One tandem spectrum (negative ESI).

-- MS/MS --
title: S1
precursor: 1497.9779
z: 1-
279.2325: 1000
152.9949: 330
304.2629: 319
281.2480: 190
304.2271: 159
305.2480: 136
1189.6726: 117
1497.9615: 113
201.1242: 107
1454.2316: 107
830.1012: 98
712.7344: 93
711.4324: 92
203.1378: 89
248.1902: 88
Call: Tentatively the lipid CL 74:8 (C83H146O17P2, [M+Na-2H]-). Another ion of the same compound would help confirm this. It comes off at 519 s. Energy setting: 30.
Peak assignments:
- 1497.9615 = precursor
- 305.2480 = C20H33O2-
- 279.2325 = C18H31O2-

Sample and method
Species: Homo sapiens
MS platform: Thermo Q Exactive HF hybrid Orbitrap
Study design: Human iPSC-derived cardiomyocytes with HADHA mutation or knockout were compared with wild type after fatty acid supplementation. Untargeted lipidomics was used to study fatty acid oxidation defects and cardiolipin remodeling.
Genotype: HADHA knockout
Mass range: highmz
Material: iPSC-derived cardiomyocytes
Method: reversed phase C18, negative mode
Treatment: fatty acid supplementation
Time: 6 days
Dataset: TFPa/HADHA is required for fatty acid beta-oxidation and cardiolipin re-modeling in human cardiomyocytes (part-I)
